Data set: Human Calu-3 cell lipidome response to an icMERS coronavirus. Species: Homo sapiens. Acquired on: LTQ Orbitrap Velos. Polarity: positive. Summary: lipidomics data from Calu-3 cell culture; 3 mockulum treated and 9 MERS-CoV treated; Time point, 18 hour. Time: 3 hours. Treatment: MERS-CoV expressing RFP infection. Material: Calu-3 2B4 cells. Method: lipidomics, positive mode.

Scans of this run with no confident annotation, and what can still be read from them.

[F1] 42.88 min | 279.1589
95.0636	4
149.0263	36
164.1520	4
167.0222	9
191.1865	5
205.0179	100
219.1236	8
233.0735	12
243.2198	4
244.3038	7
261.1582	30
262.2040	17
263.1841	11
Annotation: Ion formula C16H23O4+; adduct and structure open. A better scan would help confirm this. Some main peaks are unassigned, so the spectrum may be mixed.

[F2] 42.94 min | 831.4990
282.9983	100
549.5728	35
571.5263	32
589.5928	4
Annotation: Likely the lipid PI 32:1 (C41H77O13P, [M+Na]+). A better scan would help confirm this.

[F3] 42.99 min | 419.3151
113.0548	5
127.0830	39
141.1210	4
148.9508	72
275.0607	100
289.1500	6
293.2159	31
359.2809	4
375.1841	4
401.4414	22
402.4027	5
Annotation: Ion formula C26H43O4+; adduct and structure open. A better scan would help confirm this. Some main peaks are unassigned, so the spectrum may be mixed.

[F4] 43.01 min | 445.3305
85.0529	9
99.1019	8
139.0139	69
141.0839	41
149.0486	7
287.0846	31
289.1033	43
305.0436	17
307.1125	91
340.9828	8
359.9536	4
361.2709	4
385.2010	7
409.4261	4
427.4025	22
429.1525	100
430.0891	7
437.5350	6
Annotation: Tentative composition C28H45O4+. A better scan would help confirm this. Some main peaks are unassigned, so the spectrum may be mixed.

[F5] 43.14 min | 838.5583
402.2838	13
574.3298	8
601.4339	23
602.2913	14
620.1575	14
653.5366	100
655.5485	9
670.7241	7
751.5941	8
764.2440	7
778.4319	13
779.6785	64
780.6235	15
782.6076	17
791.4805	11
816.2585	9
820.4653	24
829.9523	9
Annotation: Tentative composition C46H81NO10P+. A better scan would help confirm this. Some main peaks are unassigned, so the spectrum may be mixed.

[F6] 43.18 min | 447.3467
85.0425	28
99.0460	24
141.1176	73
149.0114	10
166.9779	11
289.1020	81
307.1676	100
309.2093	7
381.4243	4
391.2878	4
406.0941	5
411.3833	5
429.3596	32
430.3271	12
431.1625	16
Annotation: Ion formula C28H47O4+; adduct and structure open. A better scan would help confirm this. Some main peaks are unassigned, so the spectrum may be mixed.

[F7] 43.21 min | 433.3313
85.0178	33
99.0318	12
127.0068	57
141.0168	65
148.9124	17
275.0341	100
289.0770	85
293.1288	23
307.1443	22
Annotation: Tentative composition C27H45O4+. The call may need more than this one scan. Some main peaks are unassigned, so the spectrum may be mixed.

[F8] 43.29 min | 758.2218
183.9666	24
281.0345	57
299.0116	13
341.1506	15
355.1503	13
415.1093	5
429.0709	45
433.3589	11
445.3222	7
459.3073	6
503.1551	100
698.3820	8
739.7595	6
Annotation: Likely siloxane background ion. A better scan would help confirm this.

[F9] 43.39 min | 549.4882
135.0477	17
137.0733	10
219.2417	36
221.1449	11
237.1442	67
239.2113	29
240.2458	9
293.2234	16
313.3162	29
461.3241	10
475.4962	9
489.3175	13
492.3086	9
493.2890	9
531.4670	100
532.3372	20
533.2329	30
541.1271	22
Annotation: Tentative composition C35H65O4+. A better scan would help confirm this.

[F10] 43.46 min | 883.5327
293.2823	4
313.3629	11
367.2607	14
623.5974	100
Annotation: Ion formula C47H80O13P+; adduct and structure open. A better scan would help confirm this. Some main peaks are unassigned, so the spectrum may be mixed.

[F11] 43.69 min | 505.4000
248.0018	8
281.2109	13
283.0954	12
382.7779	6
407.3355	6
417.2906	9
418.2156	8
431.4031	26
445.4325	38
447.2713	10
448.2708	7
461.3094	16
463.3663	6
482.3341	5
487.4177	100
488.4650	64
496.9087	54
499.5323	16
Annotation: Ion formula C30H53N2O4+; adduct and structure open. A better scan would help confirm this. Some main peaks are unassigned, so the spectrum may be mixed.

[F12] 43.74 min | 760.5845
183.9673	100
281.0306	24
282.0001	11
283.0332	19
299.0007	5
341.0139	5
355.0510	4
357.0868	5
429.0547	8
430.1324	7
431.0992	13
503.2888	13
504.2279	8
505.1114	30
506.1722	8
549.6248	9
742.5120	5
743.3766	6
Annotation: Ion formula C42H83NO8P+; adduct and structure open. A better scan would help confirm this. Some main peaks are unassigned, so the spectrum may be mixed.

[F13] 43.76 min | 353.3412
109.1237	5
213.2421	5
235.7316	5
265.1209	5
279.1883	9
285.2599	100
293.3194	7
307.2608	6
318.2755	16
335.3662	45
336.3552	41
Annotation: Ion formula C23H45O2+; adduct and structure open. A better scan would help confirm this. Some main peaks are unassigned, so the spectrum may be mixed.

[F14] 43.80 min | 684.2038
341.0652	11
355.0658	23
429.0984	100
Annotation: Likely siloxane background ion. A better scan would help confirm this.

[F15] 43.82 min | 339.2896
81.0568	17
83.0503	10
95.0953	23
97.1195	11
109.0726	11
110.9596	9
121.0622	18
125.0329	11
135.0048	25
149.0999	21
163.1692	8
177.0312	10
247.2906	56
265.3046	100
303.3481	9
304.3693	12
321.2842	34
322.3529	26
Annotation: Tentative composition C21H39O3+. A better scan would help confirm this. Some main peaks are unassigned, so the spectrum may be mixed.

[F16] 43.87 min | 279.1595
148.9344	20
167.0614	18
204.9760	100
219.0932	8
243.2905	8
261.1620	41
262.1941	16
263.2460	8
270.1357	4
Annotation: Tentative composition C16H23O4+. A better scan would help confirm this. Some main peaks are unassigned, so the spectrum may be mixed.

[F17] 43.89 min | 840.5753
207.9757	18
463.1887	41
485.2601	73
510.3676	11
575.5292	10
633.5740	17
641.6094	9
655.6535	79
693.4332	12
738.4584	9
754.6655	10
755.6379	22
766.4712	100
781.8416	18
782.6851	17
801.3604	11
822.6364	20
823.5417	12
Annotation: Tentative composition C46H83NO10P+. A better scan would help confirm this.

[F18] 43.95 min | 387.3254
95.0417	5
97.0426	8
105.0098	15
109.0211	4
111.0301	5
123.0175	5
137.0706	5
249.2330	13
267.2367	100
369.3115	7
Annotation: Ion formula C26H43O2+; adduct and structure open. A better scan would help confirm this. Some main peaks are unassigned, so the spectrum may be mixed.

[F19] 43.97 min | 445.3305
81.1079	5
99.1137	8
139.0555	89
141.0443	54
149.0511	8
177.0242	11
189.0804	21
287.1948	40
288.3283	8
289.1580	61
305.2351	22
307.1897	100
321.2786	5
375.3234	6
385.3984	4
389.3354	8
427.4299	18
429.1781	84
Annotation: Tentative composition C28H45O4+. A better scan would help confirm this. Some main peaks are unassigned, so the spectrum may be mixed.

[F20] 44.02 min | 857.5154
282.9462	100	C4H5NaO11P+
575.5045	39	C37H67O4+
597.5134	67
615.6862	6
770.6235	11
772.6404	7
Annotation: Likely formula C43H79O13P ([M+Na]+, ion C43H79NaO13P+). Likely class: Glycerophospholipids. A better scan would help confirm this.

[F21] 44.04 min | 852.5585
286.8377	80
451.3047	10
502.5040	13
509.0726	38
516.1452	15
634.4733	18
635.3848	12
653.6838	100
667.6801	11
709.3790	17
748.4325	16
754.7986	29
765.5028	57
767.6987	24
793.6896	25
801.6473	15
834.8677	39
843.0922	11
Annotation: Tentative composition C43H83NO13P+. Another ion of the same compound would help confirm this. Some main peaks are unassigned, so the spectrum may be mixed.

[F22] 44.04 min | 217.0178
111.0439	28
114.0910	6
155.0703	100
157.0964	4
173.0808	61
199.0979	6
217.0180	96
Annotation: Fragments with one fitting formula: 111.0439 C6H7O2+.

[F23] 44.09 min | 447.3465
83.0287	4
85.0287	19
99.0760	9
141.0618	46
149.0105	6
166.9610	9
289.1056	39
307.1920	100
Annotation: Tentative composition C28H47O4+.

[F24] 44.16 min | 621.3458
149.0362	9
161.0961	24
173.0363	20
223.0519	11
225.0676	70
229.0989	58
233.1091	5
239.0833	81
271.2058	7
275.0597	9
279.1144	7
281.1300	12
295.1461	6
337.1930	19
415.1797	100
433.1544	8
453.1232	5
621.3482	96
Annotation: Tentative formulas, best first: C34H55O6P2+ (score 0.55, explains 94%). If right, neutral C34H54O6P2, [M+H]+. If C34H55O6P2+: fragment formulas: 415.1797 C20H33O5P2+, 337.1930 C19H30O3P+, 295.1461 C16H24O3P+, 281.1300 C15H22O3P+, 279.1144 C15H20O3P+, 275.0597 C11H17O4P2+, 271.2058 C19H27O+, 239.0833 C12H16O3P+, 229.0989 C11H18O3P+, 225.0676 C11H14O3P+, 223.0519 C11H12O3P+, 173.0363 C7H10O3P+, 161.0961 C11H13O+, 149.0362 C5H10O3P+.

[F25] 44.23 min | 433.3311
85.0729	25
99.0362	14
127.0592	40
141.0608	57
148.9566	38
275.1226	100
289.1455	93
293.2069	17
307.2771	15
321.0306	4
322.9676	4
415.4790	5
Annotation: Tentative composition C27H45O4+. A better scan would help confirm this. Some main peaks are unassigned, so the spectrum may be mixed.
